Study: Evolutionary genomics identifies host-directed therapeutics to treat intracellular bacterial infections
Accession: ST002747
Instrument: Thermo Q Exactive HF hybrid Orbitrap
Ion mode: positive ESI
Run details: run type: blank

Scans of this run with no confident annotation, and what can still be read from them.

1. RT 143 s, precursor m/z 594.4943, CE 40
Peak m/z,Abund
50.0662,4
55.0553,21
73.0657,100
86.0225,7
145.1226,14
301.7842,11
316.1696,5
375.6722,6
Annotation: Best ion formula, uncertain: C32H68NO8+. (p = 0.52).
Ranked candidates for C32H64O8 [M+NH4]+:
  1,6,11,16,21,26,31,36-octaoxacyclotetracontane, C1CCOCCCCOCCCCOCCCCOCCCCOCCCCOCCCCOCCCCOC1 (0.32)
  not listed (0.68)
Fragment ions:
  145.1226 = C8H17O2+
  73.0657 = C4H9O+
  55.0553 = C4H7+

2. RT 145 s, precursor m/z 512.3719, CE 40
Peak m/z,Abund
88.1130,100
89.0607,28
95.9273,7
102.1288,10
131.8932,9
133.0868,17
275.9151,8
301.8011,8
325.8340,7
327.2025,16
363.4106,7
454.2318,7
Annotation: Formula candidates: C25H55NO7P+ 0.57. Top candidate: [M+H]+ of C25H54NO7P. If C25H55NO7P+: peaks explained: 102.1288 C6H16N+, 88.1130 C5H14N+.

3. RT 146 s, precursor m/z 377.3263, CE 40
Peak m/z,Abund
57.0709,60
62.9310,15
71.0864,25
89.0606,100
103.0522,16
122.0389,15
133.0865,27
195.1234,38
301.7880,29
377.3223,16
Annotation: [M+H]+ of C21H44O5; a weak lead is 2-[2-[2-(2-tridecoxyethoxy)ethoxy]ethoxy]ethanol, CCCCCCCCCCCCCOCCOCCOCCOCCO or something close to it. (p = 0.55).
Ranked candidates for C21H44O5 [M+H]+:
  2-[2-[2-(2-tridecoxyethoxy)ethoxy]ethoxy]ethanol, CCCCCCCCCCCCCOCCOCCOCCOCCO (0.55)
  not listed (0.45)
Fragment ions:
  195.1234 = C8H19O5+
  71.0864 = C5H11+
  57.0709 = C4H9+

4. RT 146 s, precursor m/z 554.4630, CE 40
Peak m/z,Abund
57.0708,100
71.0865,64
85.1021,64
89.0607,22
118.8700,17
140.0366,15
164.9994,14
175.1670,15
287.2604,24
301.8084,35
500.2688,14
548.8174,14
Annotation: Likely formula C29H60O8 ([M+NH4]+, ion C29H64NO8+). (p = 0.94).
Ranked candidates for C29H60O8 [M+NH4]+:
  CCCCCCCCCCCCCCCOCCOCCOCCOCCOCCOCCOCCO (0.13)
  CCCCCCCCCCCCOCCOCCOCCOCCOCCOCCOCCOC(C)C (0.03)
  CCCCCCCCCCCCCOCCOCCOCCOCCOCCOCCOCCOCC (0.03)
  not listed (0.81)
Fragment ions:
  287.2604 = C17H35O3+
  85.1021 = C6H13+
  71.0865 = C5H11+
  57.0708 = C4H9+

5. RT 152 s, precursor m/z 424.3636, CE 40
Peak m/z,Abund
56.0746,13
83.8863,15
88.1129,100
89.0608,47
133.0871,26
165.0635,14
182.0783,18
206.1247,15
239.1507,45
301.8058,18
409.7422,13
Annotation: Best ion formula, uncertain: C22H50NO6+. Likely class: Organooxygen compounds. (p = 0.89).
Fragment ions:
  239.1507 = C10H23O6+

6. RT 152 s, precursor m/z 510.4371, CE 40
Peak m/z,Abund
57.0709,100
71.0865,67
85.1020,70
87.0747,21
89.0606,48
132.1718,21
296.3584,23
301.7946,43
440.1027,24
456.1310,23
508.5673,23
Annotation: Best ion formula, uncertain: C27H60NO7+. The call may need more than this one scan. (p = 0.65).
Fragment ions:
  85.1020 = C6H13+
  71.0865 = C5H11+
  57.0709 = C4H9+

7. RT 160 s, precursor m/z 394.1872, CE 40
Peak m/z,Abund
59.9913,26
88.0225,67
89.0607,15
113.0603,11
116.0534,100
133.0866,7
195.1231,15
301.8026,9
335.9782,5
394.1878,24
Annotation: Low-mass fragments fit 133.0866 C6H13O3+, 113.0603 C6H9O2+, 89.0607 C4H9O2+. Commonly read as 89.0607 (polyethylene glycol unit), though other structures fit.

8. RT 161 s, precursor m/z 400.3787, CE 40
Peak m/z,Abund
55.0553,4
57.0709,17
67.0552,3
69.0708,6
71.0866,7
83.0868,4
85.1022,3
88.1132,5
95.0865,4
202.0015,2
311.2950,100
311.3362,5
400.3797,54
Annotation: Likely formula C24H50NO3 ([M]+, ion C24H50NO3+).
